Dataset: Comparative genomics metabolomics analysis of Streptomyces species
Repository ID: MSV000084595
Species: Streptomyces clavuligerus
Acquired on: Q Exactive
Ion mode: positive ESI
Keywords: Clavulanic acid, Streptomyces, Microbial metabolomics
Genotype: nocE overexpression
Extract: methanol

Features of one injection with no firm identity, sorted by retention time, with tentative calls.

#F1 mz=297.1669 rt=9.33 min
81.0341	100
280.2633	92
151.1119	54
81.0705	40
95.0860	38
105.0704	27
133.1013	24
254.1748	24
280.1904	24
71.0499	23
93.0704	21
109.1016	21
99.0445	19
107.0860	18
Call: Fragments with one fitting formula: 133.1013 C10H13+, 109.1016 C8H13+, 107.0860 C8H11+, 105.0704 C8H9+, 99.0445 C5H7O2+, 95.0860 C7H11+, 93.0704 C7H9+.

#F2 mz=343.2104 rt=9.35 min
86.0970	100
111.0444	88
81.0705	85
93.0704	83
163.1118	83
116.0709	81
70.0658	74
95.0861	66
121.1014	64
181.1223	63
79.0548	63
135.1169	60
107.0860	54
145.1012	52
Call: Fragments with one fitting formula: 163.1118 C11H15O+, 145.1012 C11H13+, 135.1169 C10H15+, 121.1014 C9H13+, 116.0709 C5H10NO2+, 111.0444 C6H7O2+, 107.0860 C8H11+, 95.0861 C7H11+, 93.0704 C7H9+, 86.0970 C5H12N+, 81.0705 C6H9+, 79.0548 C6H7+. Often a marker: 86.0970 (leucine or isoleucine immonium); isomers are possible.

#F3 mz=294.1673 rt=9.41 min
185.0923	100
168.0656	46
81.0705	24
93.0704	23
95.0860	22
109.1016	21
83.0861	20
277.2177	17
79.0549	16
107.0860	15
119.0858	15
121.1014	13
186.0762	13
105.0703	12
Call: Tentative composition C14H25NNaO4+. Another ion of the same compound would help confirm this.
Fragment ions: 186.0762 C8H12NO4+ | 168.0656 C8H10NO3+ | 121.1014 C9H13+ | 119.0858 C9H11+ | 109.1016 C8H13+ | 107.0860 C8H11+ | 105.0703 C8H9+ | 95.0860 C7H11+ | 93.0704 C7H9+ | 83.0861 C6H11+ | 81.0705 C6H9+ | 79.0549 C6H7+

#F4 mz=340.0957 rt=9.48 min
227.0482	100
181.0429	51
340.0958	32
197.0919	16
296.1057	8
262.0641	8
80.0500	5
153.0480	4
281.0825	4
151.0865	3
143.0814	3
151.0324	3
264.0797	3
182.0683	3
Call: Tentative composition C14H18N3O5S+.
Fragment ions: 340.0958 C14H18N3O5S+ precursor | 262.0641 C12H12N3O2S+ | 227.0482 C9H11N2O3S+ | 197.0919 C9H13N2O3+ | 181.0429 C8H9N2OS+ | 153.0480 C7H9N2S+ | 80.0500 C5H6N+

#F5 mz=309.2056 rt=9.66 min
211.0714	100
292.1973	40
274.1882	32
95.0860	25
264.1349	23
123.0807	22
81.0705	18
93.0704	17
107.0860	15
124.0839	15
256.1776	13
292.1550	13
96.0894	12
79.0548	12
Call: The ion is C18H29O4+. A better scan would help confirm this. Much of the strong signal is not assigned to this ion.

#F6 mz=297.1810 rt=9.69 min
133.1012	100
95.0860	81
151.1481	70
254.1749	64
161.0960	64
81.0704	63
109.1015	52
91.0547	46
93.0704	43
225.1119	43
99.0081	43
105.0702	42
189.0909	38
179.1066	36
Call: The ion is C15H25N2O4+. A better scan would help confirm this.
Fragment ions: 254.1749 C14H24NO3+ | 225.1119 C12H17O4+ | 189.0909 C12H13O2+ | 179.1066 C11H15O2+ | 161.0960 C11H13O+ | 151.1481 C11H19+ | 133.1012 C10H13+ | 109.1015 C8H13+ | 105.0702 C8H9+ | 99.0081 C4H3O3+ | 95.0860 C7H11+ | 93.0704 C7H9+ | 91.0547 C7H7+ | 81.0704 C6H9+

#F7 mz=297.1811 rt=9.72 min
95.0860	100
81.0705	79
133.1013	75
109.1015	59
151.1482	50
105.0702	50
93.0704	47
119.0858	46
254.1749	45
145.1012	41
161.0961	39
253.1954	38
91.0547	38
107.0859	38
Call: The ion is C15H25N2O4+. A better scan would help confirm this.
Fragment ions: 254.1749 C14H24NO3+ | 161.0961 C11H13O+ | 151.1482 C11H19+ | 145.1012 C11H13+ | 133.1013 C10H13+ | 119.0858 C9H11+ | 109.1015 C8H13+ | 107.0859 C8H11+ | 105.0702 C8H9+ | 95.0860 C7H11+ | 93.0704 C7H9+ | 91.0547 C7H7+ | 81.0705 C6H9+

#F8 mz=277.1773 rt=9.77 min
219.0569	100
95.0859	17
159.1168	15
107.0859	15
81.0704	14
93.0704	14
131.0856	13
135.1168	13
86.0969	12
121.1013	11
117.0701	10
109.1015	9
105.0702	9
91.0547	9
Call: Fragments with one fitting formula: 135.1168 C10H15+, 121.1013 C9H13+, 109.1015 C8H13+, 107.0859 C8H11+, 95.0859 C7H11+, 93.0704 C7H9+, 86.0969 C5H12N+, 81.0704 C6H9+.
